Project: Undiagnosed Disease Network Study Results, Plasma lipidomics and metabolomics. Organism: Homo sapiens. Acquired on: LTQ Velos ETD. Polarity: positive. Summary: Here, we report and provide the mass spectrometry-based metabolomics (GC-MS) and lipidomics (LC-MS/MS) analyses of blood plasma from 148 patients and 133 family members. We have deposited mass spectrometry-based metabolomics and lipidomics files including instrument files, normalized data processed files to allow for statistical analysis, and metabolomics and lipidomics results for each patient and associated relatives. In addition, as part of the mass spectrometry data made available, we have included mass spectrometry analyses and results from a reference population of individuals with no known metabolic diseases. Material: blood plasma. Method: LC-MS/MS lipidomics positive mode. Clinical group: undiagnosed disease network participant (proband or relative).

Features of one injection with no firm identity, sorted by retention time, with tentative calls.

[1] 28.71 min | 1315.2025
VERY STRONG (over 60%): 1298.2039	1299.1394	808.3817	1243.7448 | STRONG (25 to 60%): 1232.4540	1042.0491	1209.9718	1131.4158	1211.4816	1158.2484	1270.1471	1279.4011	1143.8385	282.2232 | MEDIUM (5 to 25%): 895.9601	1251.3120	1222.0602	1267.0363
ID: Composition C90H156NO4+; not identified further. Another ion of the same compound would help confirm this. Much of the strong signal is not assigned to this ion.

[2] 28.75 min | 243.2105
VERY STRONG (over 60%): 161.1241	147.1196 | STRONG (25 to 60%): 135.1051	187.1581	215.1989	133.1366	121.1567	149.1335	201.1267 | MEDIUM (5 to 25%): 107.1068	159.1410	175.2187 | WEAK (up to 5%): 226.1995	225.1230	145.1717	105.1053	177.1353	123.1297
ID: Composition C18H27+; not identified further. A better scan would help confirm this. Much of the strong signal is not assigned to this ion.

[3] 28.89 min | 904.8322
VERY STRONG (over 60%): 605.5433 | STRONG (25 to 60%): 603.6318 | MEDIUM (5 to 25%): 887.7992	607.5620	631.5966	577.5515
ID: Composition C57H110NO6+; not identified further.

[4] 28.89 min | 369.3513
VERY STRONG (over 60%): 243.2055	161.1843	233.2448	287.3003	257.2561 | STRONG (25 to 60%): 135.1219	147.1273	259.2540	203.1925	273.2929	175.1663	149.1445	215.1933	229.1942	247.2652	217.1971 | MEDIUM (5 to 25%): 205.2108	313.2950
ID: Composition C27H45+; not identified further. A better scan would help confirm this. Much of the strong signal is not assigned to this ion.

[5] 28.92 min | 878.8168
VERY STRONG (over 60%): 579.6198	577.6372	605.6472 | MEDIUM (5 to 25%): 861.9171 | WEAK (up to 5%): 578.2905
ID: Composition C55H108NO6+; not identified further. A better scan would help confirm this.

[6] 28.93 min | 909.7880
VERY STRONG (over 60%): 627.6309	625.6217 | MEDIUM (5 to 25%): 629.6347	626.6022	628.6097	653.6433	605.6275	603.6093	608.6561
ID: Composition C57H106NaO6+; not identified further. A better scan would help confirm this.

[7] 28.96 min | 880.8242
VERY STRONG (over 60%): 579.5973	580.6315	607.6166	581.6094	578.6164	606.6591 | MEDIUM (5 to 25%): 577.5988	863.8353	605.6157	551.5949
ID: Composition C55H108NO6+; not identified further. The selected precursor is its M+2 isotope peak.

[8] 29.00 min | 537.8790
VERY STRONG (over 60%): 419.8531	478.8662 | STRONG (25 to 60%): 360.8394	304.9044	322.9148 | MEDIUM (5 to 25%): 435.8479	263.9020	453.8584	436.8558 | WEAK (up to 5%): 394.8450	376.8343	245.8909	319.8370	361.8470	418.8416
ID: Likely inorganic or metal-containing ion.

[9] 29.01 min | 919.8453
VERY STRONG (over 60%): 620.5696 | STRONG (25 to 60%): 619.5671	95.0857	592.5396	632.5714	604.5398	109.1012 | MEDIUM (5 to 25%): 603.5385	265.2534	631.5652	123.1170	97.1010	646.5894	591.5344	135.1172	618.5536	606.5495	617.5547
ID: Tentative composition C57H111N2O6+. Another ion of the same compound would help confirm this.
Annotated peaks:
- 95.0857 C7H11+
- 97.1010 C7H13+
- 109.1012 C8H13+
- 123.1170 C9H15+
- 135.1172 C10H15+
- 265.2534 C18H33O+
- 591.5344 C38H71O4+
- 619.5671 C40H75O4+
- 631.5652 C41H75O4+
- 646.5894 C42H78O4+•

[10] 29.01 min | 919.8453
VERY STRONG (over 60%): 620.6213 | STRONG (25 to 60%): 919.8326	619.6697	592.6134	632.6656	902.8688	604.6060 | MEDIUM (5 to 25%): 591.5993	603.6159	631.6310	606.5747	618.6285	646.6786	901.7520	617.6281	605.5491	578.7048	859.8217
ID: Tentative composition C57H111N2O6+. Another ion of the same compound would help confirm this.

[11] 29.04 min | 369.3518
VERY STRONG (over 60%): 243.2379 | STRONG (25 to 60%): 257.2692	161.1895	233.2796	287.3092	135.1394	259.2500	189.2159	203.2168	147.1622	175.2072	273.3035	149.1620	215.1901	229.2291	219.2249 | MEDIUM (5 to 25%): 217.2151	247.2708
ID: Composition C27H45+; not identified further. A better scan would help confirm this. Much of the strong signal is not assigned to this ion.

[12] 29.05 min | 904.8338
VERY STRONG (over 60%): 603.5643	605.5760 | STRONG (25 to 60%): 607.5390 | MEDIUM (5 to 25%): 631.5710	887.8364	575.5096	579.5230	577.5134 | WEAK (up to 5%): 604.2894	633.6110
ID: Tentative composition C57H110NO6+.

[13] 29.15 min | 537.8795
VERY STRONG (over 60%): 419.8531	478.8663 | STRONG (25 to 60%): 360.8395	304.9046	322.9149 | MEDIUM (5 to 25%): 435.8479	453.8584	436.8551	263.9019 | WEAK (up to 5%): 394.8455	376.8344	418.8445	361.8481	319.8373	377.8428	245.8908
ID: Likely inorganic or metal-containing ion.

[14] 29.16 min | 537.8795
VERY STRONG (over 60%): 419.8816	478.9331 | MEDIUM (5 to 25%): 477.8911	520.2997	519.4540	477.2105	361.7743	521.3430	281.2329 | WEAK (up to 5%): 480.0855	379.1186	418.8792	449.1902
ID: Likely inorganic or metal-containing ion. A better scan would help confirm this.

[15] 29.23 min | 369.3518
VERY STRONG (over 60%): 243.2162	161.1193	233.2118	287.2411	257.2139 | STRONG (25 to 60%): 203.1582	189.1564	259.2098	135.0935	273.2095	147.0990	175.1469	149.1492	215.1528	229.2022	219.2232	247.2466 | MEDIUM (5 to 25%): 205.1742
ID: Tentative composition C27H45+. A better scan would help confirm this. Much of the strong signal is not assigned to this ion.

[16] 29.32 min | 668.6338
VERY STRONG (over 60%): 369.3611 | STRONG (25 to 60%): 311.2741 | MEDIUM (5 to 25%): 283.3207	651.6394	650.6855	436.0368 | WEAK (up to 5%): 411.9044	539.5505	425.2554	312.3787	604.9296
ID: Tentative composition C45H82NO2+.
Annotated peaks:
- 311.2741 C23H35+

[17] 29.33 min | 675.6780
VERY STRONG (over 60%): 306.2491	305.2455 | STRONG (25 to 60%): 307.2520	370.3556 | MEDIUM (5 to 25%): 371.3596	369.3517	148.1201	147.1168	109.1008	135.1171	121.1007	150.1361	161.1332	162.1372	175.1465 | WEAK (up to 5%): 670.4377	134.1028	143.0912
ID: Low-mass fragments fit 147.1168 C11H15+, 135.1171 C10H15+, 121.1007 C9H13+, 109.1008 C8H13+.

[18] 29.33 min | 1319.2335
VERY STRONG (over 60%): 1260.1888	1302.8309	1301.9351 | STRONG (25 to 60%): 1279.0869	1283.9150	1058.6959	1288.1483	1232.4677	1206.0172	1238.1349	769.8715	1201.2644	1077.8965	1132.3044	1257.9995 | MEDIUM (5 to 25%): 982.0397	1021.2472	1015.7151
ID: Tentative composition C90H160NO4+. Another ion of the same compound would help confirm this. Much of the strong signal is not assigned to this ion.

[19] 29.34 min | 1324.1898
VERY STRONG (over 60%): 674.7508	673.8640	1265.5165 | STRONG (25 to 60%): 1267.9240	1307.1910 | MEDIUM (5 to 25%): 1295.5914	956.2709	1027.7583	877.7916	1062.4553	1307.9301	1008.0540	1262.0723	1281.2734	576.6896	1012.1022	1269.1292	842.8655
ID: Tentative composition C90H156NaO4+. Another ion of the same compound would help confirm this. Much of the strong signal is not assigned to this ion.

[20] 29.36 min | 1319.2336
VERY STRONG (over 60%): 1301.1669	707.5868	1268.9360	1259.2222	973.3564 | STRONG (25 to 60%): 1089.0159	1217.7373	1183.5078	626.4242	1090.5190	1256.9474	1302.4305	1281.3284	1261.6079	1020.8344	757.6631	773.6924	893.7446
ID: Tentative composition C90H160NO4+. Another ion of the same compound would help confirm this.

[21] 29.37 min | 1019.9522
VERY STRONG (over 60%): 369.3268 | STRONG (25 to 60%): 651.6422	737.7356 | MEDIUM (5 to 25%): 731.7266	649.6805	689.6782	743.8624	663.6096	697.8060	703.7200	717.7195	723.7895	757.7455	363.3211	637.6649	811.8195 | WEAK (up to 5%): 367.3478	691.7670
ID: Tentative composition C72H123O2+. A better scan would help confirm this. Much of the strong signal is not assigned to this ion.

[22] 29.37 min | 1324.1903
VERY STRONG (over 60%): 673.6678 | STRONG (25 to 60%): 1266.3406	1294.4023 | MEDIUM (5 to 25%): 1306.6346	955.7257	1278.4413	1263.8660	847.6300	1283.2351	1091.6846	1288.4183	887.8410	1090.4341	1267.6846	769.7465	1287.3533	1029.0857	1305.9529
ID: Tentative composition C90H156NaO4+. Another ion of the same compound would help confirm this.

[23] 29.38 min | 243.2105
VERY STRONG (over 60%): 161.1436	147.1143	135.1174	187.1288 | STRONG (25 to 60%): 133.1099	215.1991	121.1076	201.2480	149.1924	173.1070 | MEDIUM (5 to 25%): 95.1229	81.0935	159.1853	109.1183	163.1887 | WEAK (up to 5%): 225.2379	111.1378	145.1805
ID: Composition C18H27+; not identified further. A better scan would help confirm this. Much of the strong signal is not assigned to this ion.

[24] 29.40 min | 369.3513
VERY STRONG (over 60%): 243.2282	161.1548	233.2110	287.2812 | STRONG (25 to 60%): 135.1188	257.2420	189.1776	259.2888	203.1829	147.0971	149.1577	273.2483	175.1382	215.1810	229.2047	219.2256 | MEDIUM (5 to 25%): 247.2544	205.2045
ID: Tentative composition C27H45+. A better scan would help confirm this. Much of the strong signal is not assigned to this ion.

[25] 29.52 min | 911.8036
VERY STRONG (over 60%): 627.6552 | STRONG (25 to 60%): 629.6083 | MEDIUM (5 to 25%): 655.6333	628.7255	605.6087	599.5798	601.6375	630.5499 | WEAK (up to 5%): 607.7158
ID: Tentative composition C59H107O6+. A better scan would help confirm this.
